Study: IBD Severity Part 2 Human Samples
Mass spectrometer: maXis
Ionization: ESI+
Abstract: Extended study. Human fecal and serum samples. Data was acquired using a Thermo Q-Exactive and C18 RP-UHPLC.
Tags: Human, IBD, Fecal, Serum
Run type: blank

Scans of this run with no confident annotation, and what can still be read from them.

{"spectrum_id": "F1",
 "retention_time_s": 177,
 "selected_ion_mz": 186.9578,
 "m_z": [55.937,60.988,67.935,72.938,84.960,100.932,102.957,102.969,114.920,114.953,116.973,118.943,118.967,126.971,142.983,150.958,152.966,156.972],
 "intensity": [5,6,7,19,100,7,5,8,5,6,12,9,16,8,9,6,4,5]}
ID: Reads as inorganic or metal-containing ion. Estimated probability 0.80.

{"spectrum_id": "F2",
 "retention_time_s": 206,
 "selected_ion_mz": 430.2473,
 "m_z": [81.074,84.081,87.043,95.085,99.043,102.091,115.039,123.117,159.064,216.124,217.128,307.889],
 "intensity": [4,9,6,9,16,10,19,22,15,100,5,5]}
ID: [M+H]+ of C21H35NO8; best candidate, uncertain: COC(=O)CCC(=O)OCCN1C(C)(C)CC(OC(=O)CCC(=O)OC)CC1(C)C. This scan alone may not settle the call. Estimated probability 0.69.
Annotated peaks: 216.124 C10H18NO4+; 159.064 C7H11O4+; 123.117 C9H15+; 115.039 C5H7O3+; 102.091 C5H12NO+; 99.043 C5H7O2+; 95.085 C7H11+; 87.043 C4H7O2+; 84.081 C5H10N+
Ranked candidates for C21H35NO8 [M+H]+: 0.69 COC(=O)CCC(=O)OCCN1C(C)(C)CC(OC(=O)CCC(=O)OC)CC1(C)C; 0.31 other

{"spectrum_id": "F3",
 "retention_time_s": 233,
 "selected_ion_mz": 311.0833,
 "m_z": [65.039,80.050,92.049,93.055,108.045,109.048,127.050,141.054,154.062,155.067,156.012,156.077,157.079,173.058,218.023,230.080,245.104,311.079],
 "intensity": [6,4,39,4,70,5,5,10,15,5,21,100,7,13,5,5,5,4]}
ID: [M+H]+ of C12H14N4O4S, probably Sulfadimethoxine, COc1cc(NS(=O)(=O)c2ccc(N)cc2)nc(OC)n1. Estimated probability 0.77.
Annotated peaks: 311.079 precursor; 245.104 C12H13N4O2+ loss of H2O2S; 218.023 C6H8N3O4S+ (piece *S(=O)(=O)Nc1cc(OC)nc(OC)n1); 156.077 C6H10N3O2+ (piece *Nc1cc(OC)nc(OC)n1); 156.012 C6H6NO2S+ (piece *S(=O)(=O)c1ccc(N)cc1); 141.054 C7H9O3+; 127.050 C5H7N2O2+; 108.045 C6H6NO+; 92.049 C6H6N+ (piece *c1ccc(N)cc1); 65.039 C5H5+
Ranked candidates for C12H14N4O4S [M+H]+: 0.77 Sulfadimethoxine, COc1cc(NS(=O)(=O)c2ccc(N)cc2)nc(OC)n1; 0.09 sulphamoprine, COc1cc(OC)nc(NS(=O)(=O)c2ccc(N)cc2)n1; 0.05 Sulfadoxine, COc1ncnc(NS(=O)(=O)c2ccc(N)cc2)c1OC; 0.09 other

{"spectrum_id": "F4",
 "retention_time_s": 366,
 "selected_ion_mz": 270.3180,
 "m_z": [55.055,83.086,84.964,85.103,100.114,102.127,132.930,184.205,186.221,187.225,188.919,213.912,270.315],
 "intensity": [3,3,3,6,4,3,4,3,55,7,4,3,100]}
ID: Best ion formula, uncertain: C18H40N+. This scan alone may not settle the call. Estimated probability 0.87.
Annotated peaks: 270.315 precursor; 186.221 C12H28N+ loss of C6H12; 184.205 C12H26N+ loss of C6H14; 102.127 C6H16N+; 85.103 C6H13+; 83.086 C6H11+; 55.055 C4H7+

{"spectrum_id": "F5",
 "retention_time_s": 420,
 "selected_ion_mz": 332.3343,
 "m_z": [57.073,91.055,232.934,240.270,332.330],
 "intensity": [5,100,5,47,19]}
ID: Tentatively Benzyl-dimethyl-tetradecylammonium, CCCCCCCCCCCCCC[N+](C)(C)Cc1ccccc1 or a related isomer (C23H42N, [M]+). Likely class: Benzene and substituted derivatives. Estimated probability 0.53.
Annotated peaks: 332.330 precursor; 240.270 C16H34N+ loss of C7H8; 91.055 C7H7+
Ranked candidates: 0.53 Benzyl-dimethyl-tetradecylammonium, CCCCCCCCCCCCCC[N+](C)(C)Cc1ccccc1 as [M]+; 0.05 N-benzyl-5-pentylundecan-1-amine, CCCCCCC(CCCCC)CCCCNCc1ccccc1 as [M+H]+; 0.04 Piptamine(antibiotic), CCCCCCCCCCCCCCCN(C)Cc1ccccc1 as [M+H]+; 0.38 other

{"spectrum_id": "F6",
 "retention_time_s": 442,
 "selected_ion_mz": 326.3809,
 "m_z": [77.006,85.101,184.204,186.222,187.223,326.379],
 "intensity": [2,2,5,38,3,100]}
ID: Tentatively Didecyl-dimethylammonium, CCCCCCCCCC[N+](C)(C)CCCCCCCCCC or a related isomer (C22H48N, [M]+). This scan alone may not settle the call. Estimated probability 0.55.
Annotated peaks: 326.379 precursor; 186.222 C12H28N+; 184.204 C12H26N+; 85.101 C6H13+
Ranked candidates for C22H48N [M]+: 0.55 Didecyl-dimethylammonium, CCCCCCCCCC[N+](C)(C)CCCCCCCCCC; 0.45 other

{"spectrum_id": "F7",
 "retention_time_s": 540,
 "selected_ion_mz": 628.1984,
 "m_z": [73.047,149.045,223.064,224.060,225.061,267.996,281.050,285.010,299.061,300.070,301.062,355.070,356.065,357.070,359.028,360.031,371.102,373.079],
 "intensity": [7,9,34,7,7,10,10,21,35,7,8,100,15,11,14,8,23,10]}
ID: Reads as siloxane background ion. Estimated probability 0.95.

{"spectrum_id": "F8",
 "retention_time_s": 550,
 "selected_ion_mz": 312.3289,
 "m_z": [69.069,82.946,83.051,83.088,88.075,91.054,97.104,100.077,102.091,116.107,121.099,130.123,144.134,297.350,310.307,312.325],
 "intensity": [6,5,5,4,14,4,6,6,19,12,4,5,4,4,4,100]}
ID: Likely formula C20H41NO ([M+H]+, ion C20H42NO+). Estimated probability 0.76.
Annotated peaks: 312.325 precursor; 130.123 C7H16NO+; 116.107 C6H14NO+; 102.091 C5H12NO+; 88.075 C4H10NO+; 69.069 C5H9+
Ranked candidates for C20H41NO [M+H]+: 0.22 Icosanamide, CCCCCCCCCCCCCCCCCCCC(N)=O; 0.78 other

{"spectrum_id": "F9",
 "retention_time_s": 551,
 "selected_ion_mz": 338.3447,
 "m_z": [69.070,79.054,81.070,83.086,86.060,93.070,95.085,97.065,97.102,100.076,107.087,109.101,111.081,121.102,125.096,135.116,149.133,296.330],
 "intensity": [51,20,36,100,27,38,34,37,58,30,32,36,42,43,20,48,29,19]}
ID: Likely the lipid FA 22:1 amide (C22H43NO, [M+H]+). Estimated probability 0.82.
Annotated peaks: 296.330 C20H42N+ loss of C2H2O; 149.133 C11H17+; 135.116 C10H15+; 125.096 C8H13O+; 121.102 C9H13+; 111.081 C7H11O+; 109.101 C8H13+; 107.087 C8H11+; 100.076 C5H10NO+; 97.102 C7H13+; 97.065 C6H9O+; 95.085 C7H11+; 93.070 C7H9+; 86.060 C4H8NO+; 83.086 C6H11+; 81.070 C6H9+; 79.054 C6H7+; 69.070 C5H9+

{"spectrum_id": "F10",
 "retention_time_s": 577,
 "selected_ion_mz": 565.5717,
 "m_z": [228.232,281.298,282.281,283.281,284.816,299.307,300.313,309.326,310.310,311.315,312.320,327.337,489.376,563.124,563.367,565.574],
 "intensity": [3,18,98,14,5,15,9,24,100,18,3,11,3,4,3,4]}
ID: [M+H]+ of C36H72N2O2; probably N-[2-(hexadecanoylamino)ethyl]octadecanamide, CCCCCCCCCCCCCCCCCC(=O)NCCNC(=O)CCCCCCCCCCCCCCC or a near isomer. Likely class: Fatty Acyls. Estimated probability 0.73.
Annotated peaks: 327.337 C20H43N2O+; 310.310 C20H40NO+; 309.326 C20H41N2+; 299.307 C18H39N2O+; 282.281 C18H36NO+
Ranked candidates for C36H72N2O2 [M+H]+: 0.73 N-[2-(hexadecanoylamino)ethyl]octadecanamide, CCCCCCCCCCCCCCCCCC(=O)NCCNC(=O)CCCCCCCCCCCCCCC; 0.27 other

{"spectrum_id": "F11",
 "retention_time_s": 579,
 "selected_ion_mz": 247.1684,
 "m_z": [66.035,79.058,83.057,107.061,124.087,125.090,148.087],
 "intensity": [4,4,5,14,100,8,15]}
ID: Best ion formula, uncertain: C12H19N6+. Estimated probability 0.74.
Annotated peaks: 148.087 C8H10N3+ loss of C4H9N3; 124.087 C6H10N3+; 107.061 C6H7N2+; 66.035 C4H4N+

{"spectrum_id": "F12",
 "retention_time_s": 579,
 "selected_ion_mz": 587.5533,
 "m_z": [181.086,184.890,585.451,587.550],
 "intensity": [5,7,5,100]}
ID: Composition C36H72N2NaO2+; not identified further. Another ion of the same compound would help confirm this.

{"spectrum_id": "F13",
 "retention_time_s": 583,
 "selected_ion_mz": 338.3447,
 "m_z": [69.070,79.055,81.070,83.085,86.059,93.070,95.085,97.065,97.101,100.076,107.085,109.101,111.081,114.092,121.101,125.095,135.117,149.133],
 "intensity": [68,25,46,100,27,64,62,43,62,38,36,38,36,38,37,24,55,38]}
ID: Likely formula C22H43NO ([M+H]+, ion C22H44NO+). Estimated probability 0.72.
Annotated peaks: 149.133 C11H17+; 135.117 C10H15+; 125.095 C8H13O+; 121.101 C9H13+; 114.092 C6H12NO+; 111.081 C7H11O+; 109.101 C8H13+; 107.085 C8H11+; 100.076 C5H10NO+; 97.101 C7H13+; 97.065 C6H9O+; 95.085 C7H11+; 93.070 C7H9+; 86.059 C4H8NO+; 83.085 C6H11+; 81.070 C6H9+; 79.055 C6H7+; 69.070 C5H9+

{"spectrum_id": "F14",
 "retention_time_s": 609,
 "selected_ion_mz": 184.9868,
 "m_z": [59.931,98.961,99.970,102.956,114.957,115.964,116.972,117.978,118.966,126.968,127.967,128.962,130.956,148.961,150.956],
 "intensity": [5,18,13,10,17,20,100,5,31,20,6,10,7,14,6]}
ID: Reads as inorganic or metal-containing ion. Estimated probability 0.80.

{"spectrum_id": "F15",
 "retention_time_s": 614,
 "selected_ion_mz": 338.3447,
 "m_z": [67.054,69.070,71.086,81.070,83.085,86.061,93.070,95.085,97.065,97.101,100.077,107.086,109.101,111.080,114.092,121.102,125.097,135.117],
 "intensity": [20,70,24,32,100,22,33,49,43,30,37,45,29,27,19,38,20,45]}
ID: Likely formula C22H43NO ([M+H]+, ion C22H44NO+). Estimated probability 0.93.
Annotated peaks: 135.117 C10H15+; 125.097 C8H13O+; 121.102 C9H13+; 114.092 C6H12NO+; 111.080 C7H11O+; 109.101 C8H13+; 107.086 C8H11+; 100.077 C5H10NO+; 97.101 C7H13+; 97.065 C6H9O+; 95.085 C7H11+; 93.070 C7H9+; 86.061 C4H8NO+; 83.085 C6H11+; 81.070 C6H9+; 71.086 C5H11+; 69.070 C5H9+; 67.054 C5H7+

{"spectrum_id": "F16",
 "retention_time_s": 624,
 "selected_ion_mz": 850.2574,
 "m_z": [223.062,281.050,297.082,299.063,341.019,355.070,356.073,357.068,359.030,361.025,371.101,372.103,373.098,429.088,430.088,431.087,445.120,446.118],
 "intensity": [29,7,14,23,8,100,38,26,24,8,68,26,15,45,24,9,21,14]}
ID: Reads as siloxane background ion. Estimated probability 0.95.

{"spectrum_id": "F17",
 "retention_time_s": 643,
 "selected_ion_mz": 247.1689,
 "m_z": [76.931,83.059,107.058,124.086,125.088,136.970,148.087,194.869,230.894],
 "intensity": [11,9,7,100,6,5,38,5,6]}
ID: Best ion formula, uncertain: C12H19N6+. Estimated probability 0.74.
Annotated peaks: 148.087 C8H10N3+ loss of C4H9N3; 124.086 C6H10N3+; 107.058 C6H7N2+; 83.059 C4H7N2+

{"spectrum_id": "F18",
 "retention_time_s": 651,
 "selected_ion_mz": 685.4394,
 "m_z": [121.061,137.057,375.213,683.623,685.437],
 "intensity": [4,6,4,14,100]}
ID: Best ion formula, uncertain: C42H63NaO4P+. Another ion of the same compound would help confirm this.

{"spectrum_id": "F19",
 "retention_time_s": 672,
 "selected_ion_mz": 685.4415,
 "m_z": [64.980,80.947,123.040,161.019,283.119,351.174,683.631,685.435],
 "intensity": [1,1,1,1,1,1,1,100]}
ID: Composition C42H63NaO4P+; not identified further. Another ion of the same compound would help confirm this.

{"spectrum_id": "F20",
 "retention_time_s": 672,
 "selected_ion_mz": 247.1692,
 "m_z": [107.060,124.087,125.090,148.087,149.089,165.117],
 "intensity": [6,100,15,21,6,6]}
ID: Best ion formula, uncertain: C12H19N6+. Estimated probability 0.74.
Annotated peaks: 148.087 C8H10N3+ loss of C4H9N3; 124.087 C6H10N3+; 107.060 C6H7N2+

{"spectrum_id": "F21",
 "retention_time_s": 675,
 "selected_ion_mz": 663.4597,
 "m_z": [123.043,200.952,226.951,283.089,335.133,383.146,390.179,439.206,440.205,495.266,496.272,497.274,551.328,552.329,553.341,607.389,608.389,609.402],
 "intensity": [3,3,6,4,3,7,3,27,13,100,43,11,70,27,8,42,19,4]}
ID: [M+H]+ of C42H63O4P, probably Tris(2,4-di-tert-butylphenyl)phosphate, CC(C)(C)c1ccc(OP(=O)(Oc2ccc(C(C)(C)C)cc2C(C)(C)C)Oc2ccc(C(C)(C)C)cc2C(C)(C)C)c(C(C)(C)C)c1. Estimated probability 0.84.
Annotated peaks: 607.389 C38H56O4P+ loss of C4H8; 553.341 C34H50O4P+; 551.328 C34H48O4P+; 495.266 C30H40O4P+; 439.206 C26H32O4P+
Ranked candidates for C42H63O4P [M+H]+: 0.84 Tris(2,4-di-tert-butylphenyl)phosphate, CC(C)(C)c1ccc(OP(=O)(Oc2ccc(C(C)(C)C)cc2C(C)(C)C)Oc2ccc(C(C)(C)C)cc2C(C)(C)C)c(C(C)(C)C)c1; 0.16 other

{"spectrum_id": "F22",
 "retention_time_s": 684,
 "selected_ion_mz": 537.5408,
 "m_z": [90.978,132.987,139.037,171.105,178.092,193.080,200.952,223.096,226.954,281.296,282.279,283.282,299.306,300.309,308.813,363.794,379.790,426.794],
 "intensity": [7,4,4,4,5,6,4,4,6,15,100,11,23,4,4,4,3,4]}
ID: Tentatively N-[2-(hexadecanoylamino)ethyl]hexadecanamide, CCCCCCCCCCCCCCCC(=O)NCCNC(=O)CCCCCCCCCCCCCCC or a related isomer (C34H68N2O2, [M+H]+). Estimated probability 0.69.
Annotated peaks: 299.306 C18H39N2O+; 282.279 C18H36NO+; 281.296 C18H37N2+
Ranked candidates for C34H68N2O2 [M+H]+: 0.69 N-[2-(hexadecanoylamino)ethyl]hexadecanamide, CCCCCCCCCCCCCCCC(=O)NCCNC(=O)CCCCCCCCCCCCCCC; 0.31 other

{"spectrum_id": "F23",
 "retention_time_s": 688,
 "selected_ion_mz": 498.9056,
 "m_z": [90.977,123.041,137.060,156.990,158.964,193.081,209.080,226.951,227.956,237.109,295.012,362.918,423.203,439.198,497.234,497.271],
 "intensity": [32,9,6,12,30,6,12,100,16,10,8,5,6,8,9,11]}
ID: Reads as inorganic or metal-containing ion. Estimated probability 0.80.

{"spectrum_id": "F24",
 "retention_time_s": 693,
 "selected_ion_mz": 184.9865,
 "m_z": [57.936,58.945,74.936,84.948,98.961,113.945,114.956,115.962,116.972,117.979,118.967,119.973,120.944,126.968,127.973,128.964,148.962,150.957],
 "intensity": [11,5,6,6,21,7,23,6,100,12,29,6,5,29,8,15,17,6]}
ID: Reads as inorganic or metal-containing ion. Estimated probability 0.80.

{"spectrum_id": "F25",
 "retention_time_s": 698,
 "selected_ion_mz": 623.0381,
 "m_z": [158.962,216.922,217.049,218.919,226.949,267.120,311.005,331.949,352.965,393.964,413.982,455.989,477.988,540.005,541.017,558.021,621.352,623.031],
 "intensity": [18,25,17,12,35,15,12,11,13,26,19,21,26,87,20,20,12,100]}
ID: Reads as inorganic or metal-containing ion. This scan alone may not settle the call. Estimated probability 0.78.
